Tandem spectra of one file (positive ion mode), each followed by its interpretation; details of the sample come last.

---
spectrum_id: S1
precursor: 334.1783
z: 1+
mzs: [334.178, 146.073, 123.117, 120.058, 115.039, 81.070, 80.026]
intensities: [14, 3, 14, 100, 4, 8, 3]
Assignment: Ion C16H29ClNO4+, likely [M+H]+ of C16H28ClNO4; structure open. (p = 0.77). Observed at 8.1 min.
Fragment ions: 334.178 C16H29ClNO4+ (precursor); 123.117 C9H15+; 120.058 C5H11ClN+; 81.070 C6H9+
Candidates for C16H28ClNO4 [M+H]+, with the chance of each: CC1(C)CC(OC(=O)CCCC(=O)O)CC(C)(C)N1CCCl (in silico) (0.14); something else (0.86)

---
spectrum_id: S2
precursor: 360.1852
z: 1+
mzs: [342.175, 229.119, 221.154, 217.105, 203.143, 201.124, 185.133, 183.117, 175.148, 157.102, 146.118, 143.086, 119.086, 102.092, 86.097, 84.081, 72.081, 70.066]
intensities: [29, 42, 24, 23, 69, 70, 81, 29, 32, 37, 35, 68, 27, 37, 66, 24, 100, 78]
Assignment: Tentative composition C17H30NO5S+. (p = 0.50). Observed at 7.9 min.
Fragment ions: 342.175 C17H28NO4S+; 221.154 C14H21O2+; 217.105 C14H17S+; 203.143 C14H19O+; 185.133 C14H17+; 183.117 C14H15+; 175.148 C13H19+; 157.102 C12H13+; 146.118 C7H16NO2+; 143.086 C11H11+; 119.086 C9H11+; 102.092 C5H12NO+; 86.097 C5H12N+; 84.081 C5H10N+; 72.081 C4H10N+; 70.066 C4H8N+

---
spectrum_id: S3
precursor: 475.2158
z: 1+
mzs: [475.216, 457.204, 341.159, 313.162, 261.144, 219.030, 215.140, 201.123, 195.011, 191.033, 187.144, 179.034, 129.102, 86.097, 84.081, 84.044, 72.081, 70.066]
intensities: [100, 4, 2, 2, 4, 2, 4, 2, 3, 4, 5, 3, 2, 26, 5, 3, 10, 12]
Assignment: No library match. No formula scored well. Fragments with one fitting formula: 86.097 C5H12N+, 84.081 C5H10N+, 84.044 C4H6NO+, 72.081 C4H10N+, 70.066 C4H8N+. Commonly read as 86.097 (leucine or isoleucine immonium), 84.081 (lysine or pipecolate immonium), 70.066 (proline immonium), though other structures fit. Observed at 7.9 min.

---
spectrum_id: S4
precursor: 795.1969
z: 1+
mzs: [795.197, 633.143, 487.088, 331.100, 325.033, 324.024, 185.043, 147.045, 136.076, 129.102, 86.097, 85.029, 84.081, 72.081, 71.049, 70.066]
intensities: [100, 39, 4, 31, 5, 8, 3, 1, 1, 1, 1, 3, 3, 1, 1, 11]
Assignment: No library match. No formula scored well. Precursor loses C6H10O5 to 633.143. Fragments with one fitting formula: 85.029 C4H5O2+, 84.081 C5H10N+, 70.066 C4H8N+. Commonly read as 70.066 (proline immonium), though other structures fit. Observed at 7.9 min.

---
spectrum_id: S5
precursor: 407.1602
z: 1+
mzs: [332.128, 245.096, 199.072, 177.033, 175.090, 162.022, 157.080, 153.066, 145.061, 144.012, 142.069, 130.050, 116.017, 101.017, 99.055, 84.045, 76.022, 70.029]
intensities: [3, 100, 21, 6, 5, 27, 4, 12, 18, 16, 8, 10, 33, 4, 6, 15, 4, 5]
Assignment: Tentative composition C15H27N4O7S+. (p = 0.53). Observed at 8.2 min.
Fragment ions: 245.096 C10H17N2O3S+; 199.072 C8H11N2O4+; 175.090 C7H15N2OS+; 162.022 C5H8NO3S+; 153.066 C7H9N2O2+; 145.061 C5H9N2O3+; 144.012 C5H6NO2S+; 142.069 C7H12NS+; 130.050 C5H8NO3+; 116.017 C4H6NOS+; 99.055 C4H7N2O+; 84.045 C4H6NO+; 70.029 C3H4NO+

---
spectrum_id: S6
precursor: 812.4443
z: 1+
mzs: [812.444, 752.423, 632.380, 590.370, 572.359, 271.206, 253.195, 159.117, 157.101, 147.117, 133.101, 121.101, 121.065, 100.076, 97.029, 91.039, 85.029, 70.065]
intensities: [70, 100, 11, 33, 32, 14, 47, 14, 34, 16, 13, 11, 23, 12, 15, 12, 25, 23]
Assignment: Tentative composition C41H66NO15+. (p = 0.77). Observed at 8.2 min.
Fragment ions: 812.444 C41H66NO15+ (precursor); 752.423 C39H62NO13+; 632.380 C35H54NO9+; 590.370 C33H52NO8+; 572.359 C33H50NO7+; 271.206 C19H27O+; 253.195 C19H25+; 159.117 C12H15+; 157.101 C12H13+; 147.117 C11H15+; 133.101 C10H13+; 121.101 C9H13+; 121.065 C8H9O+; 100.076 C5H10NO+; 97.029 C5H5O2+; 91.039 C3H7O3+; 85.029 C4H5O2+; 70.065 C4H8N+

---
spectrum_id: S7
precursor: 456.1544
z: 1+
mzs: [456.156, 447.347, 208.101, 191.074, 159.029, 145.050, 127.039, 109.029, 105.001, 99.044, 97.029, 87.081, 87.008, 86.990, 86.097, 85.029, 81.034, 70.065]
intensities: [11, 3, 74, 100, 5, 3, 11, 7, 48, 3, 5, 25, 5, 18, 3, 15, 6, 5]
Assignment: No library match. Tentative formulas, best first: C17H30NO11S+ (score 0.31, explains 98%). Fragments with one fitting formula: 127.039 C6H7O3+, 109.029 C6H5O2+, 87.081 C5H11O+, 85.029 C4H5O2+, 81.034 C5H5O+. Observed at 8.0 min.

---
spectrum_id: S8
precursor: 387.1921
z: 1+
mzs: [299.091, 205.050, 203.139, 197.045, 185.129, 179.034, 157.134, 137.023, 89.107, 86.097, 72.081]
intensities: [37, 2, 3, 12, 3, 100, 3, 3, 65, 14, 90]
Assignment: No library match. Tentative formulas, best first: C21H27N2O5+ (score 0.89, explains 100%). If right, neutral C21H26N2O5, [M+H]+. If C21H27N2O5+: main product ions: 299.091 C17H15O5+, 197.045 C9H9O5+, 179.034 C9H7O4+, 89.107 C4H13N2+, 86.097 C5H12N+, 72.081 C4H10N+. Observed at 8.0 min.

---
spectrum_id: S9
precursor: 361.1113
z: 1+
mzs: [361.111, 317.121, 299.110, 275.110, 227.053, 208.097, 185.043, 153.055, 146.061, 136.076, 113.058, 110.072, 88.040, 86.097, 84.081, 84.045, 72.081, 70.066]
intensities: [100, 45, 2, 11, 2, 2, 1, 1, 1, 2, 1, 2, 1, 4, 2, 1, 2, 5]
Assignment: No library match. No formula scored well. Precursor loses CO2 to 317.121, C3H2O3 to 275.110. Fragments with one fitting formula: 86.097 C5H12N+, 70.066 C4H8N+. Observed at 7.9 min.

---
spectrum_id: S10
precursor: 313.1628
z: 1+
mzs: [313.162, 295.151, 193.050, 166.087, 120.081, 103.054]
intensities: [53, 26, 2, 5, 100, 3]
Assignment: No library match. No formula scored well. Precursor loses H2O to 295.151. Fragments with one fitting formula: 120.081 C8H10N+. Commonly read as 120.081 (phenylalanine immonium), though other structures fit. Observed at 8.2 min.

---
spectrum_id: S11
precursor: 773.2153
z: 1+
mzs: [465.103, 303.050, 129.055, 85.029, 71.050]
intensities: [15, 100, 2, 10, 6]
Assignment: Ion C33H41O21+, likely [M+H]+ of C33H40O21; structure open. Likely class: Flavonoids. (p = 1.00). Observed at 7.9 min.
Fragment ions: 465.103 C21H21O12+; 303.050 C15H11O7+; 85.029 C4H5O2+; 71.050 C4H7O+
Candidates for C33H40O21 [M+H]+, with the chance of each: CC1OC(OC2C(Oc3c(-c4ccc(O)c(O)c4)oc4cc(OC5OC(CO)C(O)C(O)C5O)cc(O)c4c3=O)OC(CO)C(O)C2O)C(O)C(O)C1O (0.08); CC1OC(OCC2OC(Oc3c(-c4ccc(O)cc4)oc4cc(O)c(OC5OC(CO)C(O)C(O)C5O)c(O)c4c3=O)C(O)C(O)C2O)C(O)C(O)C1O (0.04); CC1OC(OCC2OC(Oc3cc(O)c4c(=O)c(OC5OC(CO)C(O)C(O)C5O)c(-c5ccc(O)c(O)c5)oc4c3)C(O)C(O)C2O)C(O)C(O)C1O (0.03); something else (0.85)

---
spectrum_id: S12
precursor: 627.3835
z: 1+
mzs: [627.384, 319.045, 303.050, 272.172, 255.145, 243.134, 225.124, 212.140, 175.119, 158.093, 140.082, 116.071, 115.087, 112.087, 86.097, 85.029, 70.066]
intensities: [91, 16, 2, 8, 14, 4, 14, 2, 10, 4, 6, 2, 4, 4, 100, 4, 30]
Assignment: Tentative composition C28H51N8O8+. (p = 0.81). Observed at 8.2 min.
Fragment ions: 627.384 C28H51N8O8+ (precursor); 319.045 C15H11O8+; 272.172 C11H22N5O3+; 225.124 C11H17N2O3+; 175.119 C6H15N4O2+; 158.093 C6H12N3O2+; 140.082 C6H10N3O+; 115.087 C5H11N2O+; 86.097 C5H12N+; 70.066 C4H8N+

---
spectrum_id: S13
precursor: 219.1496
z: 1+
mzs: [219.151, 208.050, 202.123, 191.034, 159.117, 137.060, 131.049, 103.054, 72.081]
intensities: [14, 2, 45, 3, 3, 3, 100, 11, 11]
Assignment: Tentatively Cinnamoyl putrescin, NCCCCNC(=O)C=Cc1ccccc1 (C13H18N2O, [M+H]+). Likely class: Cinnamic acids and derivatives. (p = 0.66). Observed at 8.0 min.
Fragment ions: 219.151 C13H19N2O+ (precursor); 202.123 C13H16NO+; 131.049 C9H7O+; 103.054 C8H7+; 72.081 C4H10N+
Candidates for C13H18N2O [M+H]+, with the chance of each: Cinnamoyl putrescin, NCCCCNC(=O)C=Cc1ccccc1 (0.66); something else (0.34)

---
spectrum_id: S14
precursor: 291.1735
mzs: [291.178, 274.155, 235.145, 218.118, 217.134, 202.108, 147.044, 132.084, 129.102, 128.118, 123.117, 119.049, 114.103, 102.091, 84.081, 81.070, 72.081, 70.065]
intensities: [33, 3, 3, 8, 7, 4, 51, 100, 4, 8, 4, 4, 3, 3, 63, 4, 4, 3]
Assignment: Ion C13H27N2O3S+, likely [M+H]+ of C13H26N2O3S; structure open. Likely class: Carboxylic acids and derivatives. A better scan would help confirm this. (p = 0.90). Observed at 7.8 min.
Fragment ions: 147.044 C9H7O2+; 132.084 C6H14NS+; 84.081 C5H10N+; 81.070 C6H9+; 72.081 C4H10N+

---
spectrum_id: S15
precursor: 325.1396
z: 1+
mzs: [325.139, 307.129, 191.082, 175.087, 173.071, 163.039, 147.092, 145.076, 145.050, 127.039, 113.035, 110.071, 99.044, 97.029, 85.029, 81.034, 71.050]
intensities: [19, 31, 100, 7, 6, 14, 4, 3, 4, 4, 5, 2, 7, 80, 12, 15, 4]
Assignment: [M+H]+ of C15H20N2O6, probably Quinoxalinedione + 2Methyl +, Cc1cc2[nH]c(=O)c(=O)n(CC(O)C(O)C(O)CO)c2cc1C. Likely class: Diazanaphthalenes. (p = 0.77). Observed at 8.1 min.
Fragment ions: 325.139 C15H21N2O6+ (precursor); 307.129 C15H19N2O5+; 191.082 C10H11N2O2+ from *n1c(=O)c(=O)[nH]c2cc(C)c(C)cc21; 175.087 C10H11N2O+; 173.071 C10H9N2O+; 163.039 C9H7O3+; 147.092 C9H11N2+; 113.035 C4H5N2O2+; 99.044 C5H7O2+; 97.029 C5H5O2+; 85.029 C4H5O2+; 81.034 C5H5O+; 71.050 C4H7O+
Candidates for C15H20N2O6 [M+H]+, with the chance of each: Quinoxalinedione + 2Methyl +, Cc1cc2[nH]c(=O)c(=O)n(CC(O)C(O)C(O)CO)c2cc1C (0.77); something else (0.23)

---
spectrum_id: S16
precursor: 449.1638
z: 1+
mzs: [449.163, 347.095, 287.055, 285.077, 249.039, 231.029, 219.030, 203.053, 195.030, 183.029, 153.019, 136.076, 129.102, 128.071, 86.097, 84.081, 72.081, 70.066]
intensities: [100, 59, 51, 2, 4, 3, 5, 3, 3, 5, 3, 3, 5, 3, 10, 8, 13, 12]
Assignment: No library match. Tentative formulas, best first: C15H25N6O10+ (score 0.19, explains 97%). Fragments with one fitting formula: 136.076 C8H10NO+, 129.102 C6H13N2O+, 128.071 C6H10NO2+, 86.097 C5H12N+, 84.081 C5H10N+, 72.081 C4H10N+, 70.066 C4H8N+. Commonly read as 86.097 (leucine or isoleucine immonium), 70.066 (proline immonium), though other structures fit. Observed at 7.9 min.

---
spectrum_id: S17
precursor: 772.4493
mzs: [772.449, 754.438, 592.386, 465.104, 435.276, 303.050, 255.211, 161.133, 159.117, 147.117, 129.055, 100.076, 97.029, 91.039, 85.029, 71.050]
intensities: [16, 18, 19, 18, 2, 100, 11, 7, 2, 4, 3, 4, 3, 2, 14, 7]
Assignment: Tentative composition C39H66NO14+. A better scan would help confirm this. (p = 0.72). Observed at 7.9 min.
Fragment ions: 772.449 C39H66NO14+ (precursor); 754.438 C39H64NO13+; 592.386 C33H54NO8+; 303.050 C15H11O7+; 255.211 C19H27+; 161.133 C12H17+; 100.076 C5H10NO+; 85.029 C4H5O2+; 71.050 C4H7O+

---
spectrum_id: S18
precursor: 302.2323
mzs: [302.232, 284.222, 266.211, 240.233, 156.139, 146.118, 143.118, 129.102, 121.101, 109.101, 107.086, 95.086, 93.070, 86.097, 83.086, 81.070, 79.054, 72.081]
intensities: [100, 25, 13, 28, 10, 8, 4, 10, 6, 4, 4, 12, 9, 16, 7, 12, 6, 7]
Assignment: Tentative composition C16H32NO4+. A better scan would help confirm this. (p = 0.86). Observed at 8.1 min.
Fragment ions: 302.232 C16H32NO4+ (precursor); 284.222 C16H30NO3+; 266.211 C16H28NO2+; 240.233 C15H30NO+; 156.139 C9H18NO+; 146.118 C7H16NO2+; 121.101 C9H13+; 109.101 C8H13+; 107.086 C8H11+; 95.086 C7H11+; 93.070 C7H9+; 86.097 C5H12N+; 83.086 C6H11+; 81.070 C6H9+; 79.054 C6H7+; 72.081 C4H10N+

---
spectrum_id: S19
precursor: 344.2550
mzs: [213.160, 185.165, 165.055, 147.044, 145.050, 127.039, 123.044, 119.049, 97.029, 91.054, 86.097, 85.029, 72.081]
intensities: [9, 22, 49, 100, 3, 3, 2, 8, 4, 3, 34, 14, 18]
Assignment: Ion C17H34N3O4+, likely [M+H]+ of C17H33N3O4; structure open. A better scan would help confirm this. (p = 0.72). Observed at 8.1 min.
Fragment ions: 213.160 C11H21N2O2+; 185.165 C10H21N2O+; 165.055 C9H9O3+; 147.044 C9H7O2+; 119.049 C8H7O+; 86.097 C5H12N+; 85.029 C4H5O2+; 72.081 C4H10N+

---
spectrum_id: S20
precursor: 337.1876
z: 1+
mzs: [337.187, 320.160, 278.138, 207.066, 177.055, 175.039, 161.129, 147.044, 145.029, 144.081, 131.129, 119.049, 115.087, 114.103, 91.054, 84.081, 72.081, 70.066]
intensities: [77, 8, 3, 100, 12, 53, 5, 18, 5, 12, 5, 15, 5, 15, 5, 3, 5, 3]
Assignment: Tentatively Sinapoylagmatine, COc1cc(C=CC(=O)NCCCCN=C(N)N)cc(OC)c1O (C16H24N4O4, [M+H]+). Likely class: Cinnamic acids and derivatives. (p = 0.63). Observed at 7.9 min.
Fragment ions: 337.187 C16H25N4O4+ (precursor); 320.160 C16H22N3O4+; 207.066 C11H11O4+; 177.055 C10H9O3+; 175.039 C10H7O3+; 161.129 C7H17N2O2+; 147.044 C9H7O2+; 145.029 C9H5O2+; 144.081 C10H10N+; 131.129 C5H15N4+; 119.049 C8H7O+; 115.087 C5H11N2O+; 114.103 C5H12N3+; 91.054 C7H7+; 72.081 C4H10N+
Candidates for C16H24N4O4 [M+H]+, with the chance of each: Sinapoylagmatine, COc1cc(C=CC(=O)NCCCCN=C(N)N)cc(OC)c1O (0.63); something else (0.37)

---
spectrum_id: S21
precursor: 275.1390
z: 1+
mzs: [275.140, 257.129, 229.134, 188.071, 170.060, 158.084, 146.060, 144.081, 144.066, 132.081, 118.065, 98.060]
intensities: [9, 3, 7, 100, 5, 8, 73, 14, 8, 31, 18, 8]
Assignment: [M+H]+ of C15H18N2O3; a weak lead is 3-(1H-indol-3-yl)-2-(2-methylpropanamido)propanoic acid, CC(C)C(=O)NC(Cc1c[nH]c2ccccc12)C(=O)O or something close to it. Likely class: Indoles and derivatives. (p = 0.52). Observed at 8.1 min.
Fragment ions: 275.140 C15H19N2O3+ (precursor); 229.134 C14H17N2O+; 188.071 C11H10NO2+; 170.060 C11H8NO+; 146.060 C9H8NO+; 144.081 C10H10N+; 144.066 C6H10NO3+; 132.081 C9H10N+; 118.065 C8H8N+; 98.060 C5H8NO+

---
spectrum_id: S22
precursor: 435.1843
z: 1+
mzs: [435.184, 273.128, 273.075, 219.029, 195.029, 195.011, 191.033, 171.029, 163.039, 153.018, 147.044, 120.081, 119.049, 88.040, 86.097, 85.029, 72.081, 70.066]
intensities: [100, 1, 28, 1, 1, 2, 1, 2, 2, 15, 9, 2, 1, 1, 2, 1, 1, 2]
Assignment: Composition C17H32NaO11+; not identified further. Another ion of the same compound would help confirm this. Observed at 8.0 min.

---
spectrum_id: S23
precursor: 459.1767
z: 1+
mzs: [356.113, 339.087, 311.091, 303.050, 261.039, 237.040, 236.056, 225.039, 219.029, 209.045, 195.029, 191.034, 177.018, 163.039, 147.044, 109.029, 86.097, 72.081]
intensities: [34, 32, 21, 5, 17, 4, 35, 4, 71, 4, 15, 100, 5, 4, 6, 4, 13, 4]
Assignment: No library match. Tentative formulas, best first: C23H27N2O8+ (score 0.55, explains 100%). If right, neutral C23H26N2O8, [M+H]+. If C23H27N2O8+: main product ions: 356.113 C19H18NO6+, 339.087 C19H15O6+, 311.091 C18H15O5+, 303.050 C15H11O7+, 261.039 C13H9O6+, 237.040 C11H9O6+, 236.056 C11H10NO5+, 219.029 C11H7O5+, 195.029 C9H7O5+, 191.034 C10H7O4+, 177.018 C9H5O4+, 147.044 C9H7O2+, 86.097 C5H12N+, 72.081 C4H10N+. Observed at 8.0 min.

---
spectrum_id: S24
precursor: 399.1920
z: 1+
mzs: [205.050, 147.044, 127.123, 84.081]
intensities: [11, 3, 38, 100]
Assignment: Ion C22H27N2O5+, likely [M+H]+ of C22H26N2O5; structure open. (p = 0.80). Observed at 8.1 min.
Fragment ions: 205.050 C11H9O4+; 127.123 C7H15N2+; 84.081 C5H10N+
Candidates for C22H26N2O5 [M+H]+, with the chance of each: CN1CCN(CCOc2cc(O)c3c(c2)OC(c2ccc(O)cc2)CC3=O)CC1 (in silico) (0.16); something else (0.84)

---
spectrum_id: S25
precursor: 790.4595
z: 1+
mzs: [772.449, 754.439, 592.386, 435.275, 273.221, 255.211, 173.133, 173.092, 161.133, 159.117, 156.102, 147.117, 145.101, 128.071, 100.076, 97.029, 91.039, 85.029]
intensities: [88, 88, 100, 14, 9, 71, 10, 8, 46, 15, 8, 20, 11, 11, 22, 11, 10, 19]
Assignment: Tentative composition C39H68NO15+. (p = 0.59). Observed at 8.1 min.
Fragment ions: 772.449 C39H66NO14+; 754.439 C39H64NO13+; 592.386 C33H54NO8+; 435.275 C25H39O6+; 273.221 C19H29O+; 255.211 C19H27+; 173.133 C13H17+; 161.133 C12H17+; 159.117 C12H15+; 156.102 C8H14NO2+; 147.117 C11H15+; 145.101 C11H13+; 128.071 C6H10NO2+; 100.076 C5H10NO+; 97.029 C5H5O2+; 91.039 C3H7O3+; 85.029 C4H5O2+

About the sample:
Organism or sample type: Solanum lycopersicum
Acquired on: Q Exactive
Extract: methanol-water (1:1)
Material: Core
Method: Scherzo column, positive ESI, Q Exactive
Project: Tomato Endophyte Positive Mode
MassIVE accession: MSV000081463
